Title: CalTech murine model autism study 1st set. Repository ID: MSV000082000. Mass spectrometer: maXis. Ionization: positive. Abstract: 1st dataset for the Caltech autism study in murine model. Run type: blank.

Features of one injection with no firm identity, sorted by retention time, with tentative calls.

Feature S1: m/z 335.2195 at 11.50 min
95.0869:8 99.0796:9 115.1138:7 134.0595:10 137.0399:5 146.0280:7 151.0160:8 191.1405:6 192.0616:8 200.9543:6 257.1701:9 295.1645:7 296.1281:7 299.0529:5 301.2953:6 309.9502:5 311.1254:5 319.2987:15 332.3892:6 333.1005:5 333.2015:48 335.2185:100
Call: Best ion formula, uncertain: C18H32NaO4+.

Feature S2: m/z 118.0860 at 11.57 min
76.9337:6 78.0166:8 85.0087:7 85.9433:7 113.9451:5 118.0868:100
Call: Best ion formula, uncertain: C5H12NO2+.

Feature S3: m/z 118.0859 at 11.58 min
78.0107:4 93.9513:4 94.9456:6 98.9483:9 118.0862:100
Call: Best ion formula, uncertain: C5H12NO2+.

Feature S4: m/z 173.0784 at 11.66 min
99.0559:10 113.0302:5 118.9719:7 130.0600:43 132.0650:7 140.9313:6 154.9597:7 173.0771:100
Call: Low-mass fragments fit 132.0650 C5H10NO3+, 99.0559 C4H7N2O+.

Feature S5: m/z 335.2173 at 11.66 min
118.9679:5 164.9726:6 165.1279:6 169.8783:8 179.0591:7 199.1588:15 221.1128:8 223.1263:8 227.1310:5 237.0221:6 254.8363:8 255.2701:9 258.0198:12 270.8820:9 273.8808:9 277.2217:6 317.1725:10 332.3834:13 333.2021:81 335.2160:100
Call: Low-mass fragments fit 165.1279 C11H17O+. Ranked ion formulas (unconfirmed): C15H31N2O6+ (score 0.11, explains 37%).

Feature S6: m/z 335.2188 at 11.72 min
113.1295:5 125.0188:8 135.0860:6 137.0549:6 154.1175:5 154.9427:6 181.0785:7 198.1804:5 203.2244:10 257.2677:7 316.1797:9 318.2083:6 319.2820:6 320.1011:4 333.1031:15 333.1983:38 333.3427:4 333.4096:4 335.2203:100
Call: Best ion formula, uncertain: C20H31O4+. A better scan would help confirm this.

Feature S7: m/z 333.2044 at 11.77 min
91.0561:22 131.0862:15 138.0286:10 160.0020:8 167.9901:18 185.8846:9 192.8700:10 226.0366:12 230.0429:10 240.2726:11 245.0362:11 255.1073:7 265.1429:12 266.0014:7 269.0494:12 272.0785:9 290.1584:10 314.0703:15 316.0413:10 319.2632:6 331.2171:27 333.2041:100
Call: Mass differences fit C5H8 to 265.1429. Low-mass fragments fit 138.0286 C5H4N3O2+, 131.0862 C10H11+.

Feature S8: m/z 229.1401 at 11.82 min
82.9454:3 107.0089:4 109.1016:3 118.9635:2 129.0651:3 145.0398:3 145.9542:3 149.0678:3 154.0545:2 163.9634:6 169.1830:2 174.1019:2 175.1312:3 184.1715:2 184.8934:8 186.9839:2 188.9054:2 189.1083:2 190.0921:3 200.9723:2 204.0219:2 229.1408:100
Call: Not annotated.

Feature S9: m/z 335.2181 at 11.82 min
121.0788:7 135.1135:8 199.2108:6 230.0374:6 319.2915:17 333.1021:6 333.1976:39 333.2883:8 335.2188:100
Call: Best ion formula, uncertain: C18H32NaO4+.

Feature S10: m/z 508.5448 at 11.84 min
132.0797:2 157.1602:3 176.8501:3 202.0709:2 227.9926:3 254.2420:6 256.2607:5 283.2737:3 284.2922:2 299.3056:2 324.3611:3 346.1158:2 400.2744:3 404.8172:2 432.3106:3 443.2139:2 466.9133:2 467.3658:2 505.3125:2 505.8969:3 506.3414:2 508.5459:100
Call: Best ion formula, uncertain: C34H70NO+. A better scan would help confirm this.

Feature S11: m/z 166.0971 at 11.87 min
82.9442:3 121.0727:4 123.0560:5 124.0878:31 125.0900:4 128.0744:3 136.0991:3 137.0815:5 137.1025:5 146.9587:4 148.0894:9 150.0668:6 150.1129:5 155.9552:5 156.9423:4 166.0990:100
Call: Ranked ion formulas (unconfirmed): C8H12N3O+ (score 0.53, explains 34%). Top candidate: [M+H]+ of C8H11N3O. Assuming C8H12N3O+: peaks explained: 150.0668 C7H8N3O+, 123.0560 C6H7N2O+.

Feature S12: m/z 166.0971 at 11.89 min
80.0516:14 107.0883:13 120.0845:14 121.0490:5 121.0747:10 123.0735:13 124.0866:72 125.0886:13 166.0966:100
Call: C8H12N3O+; most likely C8H11N3O as [M+H]+. No structure assigned. A better scan would help confirm this.
Peaks: m/z 166.0966 C8H12N3O+ precursor | m/z 124.0866 C6H10N3+ (loss of C2H2O) | m/z 121.0747 C7H9N2+ (loss of CH3NO)

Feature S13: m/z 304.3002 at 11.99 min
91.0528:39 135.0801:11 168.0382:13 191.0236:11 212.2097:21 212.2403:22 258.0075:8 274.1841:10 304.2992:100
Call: Best ion formula, uncertain: C21H38N+.

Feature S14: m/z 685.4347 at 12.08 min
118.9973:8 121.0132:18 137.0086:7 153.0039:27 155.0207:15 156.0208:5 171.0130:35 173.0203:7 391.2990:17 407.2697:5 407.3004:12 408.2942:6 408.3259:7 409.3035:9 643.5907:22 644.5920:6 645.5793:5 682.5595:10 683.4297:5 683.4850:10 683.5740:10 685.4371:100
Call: Ion formula C42H63NaO4P+; adduct and structure open. Another ion of the same compound would help confirm this.

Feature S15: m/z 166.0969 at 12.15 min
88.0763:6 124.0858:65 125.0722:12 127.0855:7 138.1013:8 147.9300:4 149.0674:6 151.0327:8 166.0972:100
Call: C8H12N3O+; most likely C8H11N3O as [M+H]+. No structure assigned.
Peaks: m/z 166.0972 C8H12N3O+ precursor | m/z 138.1013 C7H12N3+ (loss of CO) | m/z 127.0855 C6H11N2O+ (loss of C2HN) | m/z 124.0858 C6H10N3+ (loss of C2H2O) | m/z 88.0763 C4H10NO+ (loss of C4H2N2)
Candidates for C8H11N3O [M+H]+, with the chance of each: CC(=O)Nc1cc(C)cc(N)n1 (in silico): 0.05 | CC(=O)Nc1nc(N)ccc1C (in silico): 0.04 | CC(=O)Nc1ccc(C)c(N)n1 (in silico): 0.03 | other: 0.88

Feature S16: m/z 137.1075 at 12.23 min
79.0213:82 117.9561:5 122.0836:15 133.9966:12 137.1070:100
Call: Best ion formula, uncertain: C8H13N2+. A better scan would help confirm this.

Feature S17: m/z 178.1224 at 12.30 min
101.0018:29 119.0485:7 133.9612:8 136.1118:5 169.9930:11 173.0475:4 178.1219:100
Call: C11H16NO+; most likely C11H15NO as [M+H]+. No structure assigned.

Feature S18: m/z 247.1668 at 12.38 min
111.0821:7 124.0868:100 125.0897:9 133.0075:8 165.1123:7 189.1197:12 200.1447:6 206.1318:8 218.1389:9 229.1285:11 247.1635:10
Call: Ion formula C12H19N6+; adduct and structure open. A better scan would help confirm this.
Peaks: m/z 247.1635 C12H19N6+ precursor | m/z 218.1389 C11H16N5+ (loss of CH3N) | m/z 165.1123 C8H13N4+ (loss of C4H6N2) | m/z 124.0868 C6H10N3+

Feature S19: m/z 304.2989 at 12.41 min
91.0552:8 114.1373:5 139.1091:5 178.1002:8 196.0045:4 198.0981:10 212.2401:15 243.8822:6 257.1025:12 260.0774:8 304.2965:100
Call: Best ion formula, uncertain: C21H38N+.

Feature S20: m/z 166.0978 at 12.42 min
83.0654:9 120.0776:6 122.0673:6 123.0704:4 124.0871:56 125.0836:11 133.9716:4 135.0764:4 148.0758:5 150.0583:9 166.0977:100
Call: C8H12N3O+; most likely C8H11N3O as [M+H]+. No structure assigned. A better scan would help confirm this.
Peaks: m/z 166.0977 C8H12N3O+ precursor | m/z 124.0871 C6H10N3+ (loss of C2H2O)
Candidates for C8H11N3O [M+H]+, with the chance of each: N-(2,5-dimethylpyrimidin-4-yl)acetamide, CC(=O)Nc1nc(C)ncc1C (in silico): 0.06 | CC(=O)Nc1cnc(C)nc1C (in silico): 0.03 | CC(=O)Nc1nc(C)cnc1C (in silico): 0.03 | other: 0.88

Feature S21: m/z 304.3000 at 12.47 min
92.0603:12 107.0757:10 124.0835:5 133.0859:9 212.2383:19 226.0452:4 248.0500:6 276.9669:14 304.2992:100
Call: Best ion formula, uncertain: C21H38N+. A better scan would help confirm this.

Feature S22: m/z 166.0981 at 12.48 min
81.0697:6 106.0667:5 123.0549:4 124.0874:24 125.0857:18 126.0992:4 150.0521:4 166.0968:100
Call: C8H12N3O+; most likely C8H11N3O as [M+H]+. No structure assigned. Class: Organonitrogen compounds. A better scan would help confirm this.
Peaks: m/z 166.0968 C8H12N3O+ precursor | m/z 124.0874 C6H10N3+ (loss of C2H2O) | m/z 123.0549 C6H7N2O+ (loss of C2H5N) | m/z 81.0697 C6H9+ (loss of C2H3N3O)
